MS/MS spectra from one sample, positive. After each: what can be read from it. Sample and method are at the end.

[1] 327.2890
55.055:7[C4H7+] 57.070:35[C4H9+] 69.070:13[C5H9+] 71.086:23[C5H11+] 72.089:4 81.070:12[C6H9+] 83.086:15[C6H11+] 85.101:14[C6H13+] 89.060:18 95.086:12[C7H11+] 97.101:10[C7H13+] 101.060:5[C5H9O2+] 103.075:16[C5H11O2+] 109.101:6[C8H13+] 111.081:6[C7H11O+] 111.117:3 117.091:5[C6H13O2+] 121.101:6[C9H13+] 123.117:5[C9H15+] 149.133:6[C11H17+] 153.127:3 159.138:4 173.154:4[C10H21O2+] 257.248:100[C16H33O2+ loss of C4H6O] 258.251:42 259.253:3 275.258:4[C16H35O3+ loss of C4H4] 283.075:3 285.279:57[C18H37O2+ loss of C2H2O] 286.283:31 299.258:4
Which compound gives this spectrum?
Ion formula probably C20H39O3+. Estimated probability 0.80. Eluted at 7.8 min.

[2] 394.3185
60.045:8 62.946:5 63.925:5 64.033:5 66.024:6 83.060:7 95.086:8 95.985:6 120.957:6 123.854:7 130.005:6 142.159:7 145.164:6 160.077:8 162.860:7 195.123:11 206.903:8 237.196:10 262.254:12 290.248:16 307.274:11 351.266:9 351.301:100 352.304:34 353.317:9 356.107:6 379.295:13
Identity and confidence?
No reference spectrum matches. No confident formula. By mass alone: 142.159 C9H20N+, 95.086 C7H11+, 83.060 C4H7N2+, 60.045 C2H6NO+. Eluted at 7.8 min.

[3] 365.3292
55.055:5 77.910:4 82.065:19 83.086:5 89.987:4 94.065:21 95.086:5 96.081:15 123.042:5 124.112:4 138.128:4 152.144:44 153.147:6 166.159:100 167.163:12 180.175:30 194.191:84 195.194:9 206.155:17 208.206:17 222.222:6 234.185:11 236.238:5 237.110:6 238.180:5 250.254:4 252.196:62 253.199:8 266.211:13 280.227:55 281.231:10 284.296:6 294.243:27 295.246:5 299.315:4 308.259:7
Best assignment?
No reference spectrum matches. No confident formula. By mass alone: 166.159 C11H20N+, 152.144 C10H18N+, 96.081 C6H10N+, 94.065 C6H8N+, 82.065 C5H8N+. Eluted at 7.8 min.

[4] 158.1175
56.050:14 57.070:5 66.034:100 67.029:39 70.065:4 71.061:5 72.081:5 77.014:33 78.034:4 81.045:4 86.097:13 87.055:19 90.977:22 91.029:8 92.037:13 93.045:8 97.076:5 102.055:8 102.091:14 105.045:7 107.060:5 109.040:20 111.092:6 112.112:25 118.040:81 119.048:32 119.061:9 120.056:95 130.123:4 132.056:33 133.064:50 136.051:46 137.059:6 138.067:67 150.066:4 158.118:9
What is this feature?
Ion formula probably C8H16NO2+. This spectrum alone may not be enough to confirm it. Much of the strong signal is not assigned to this ion. Eluted at 8.0 min.
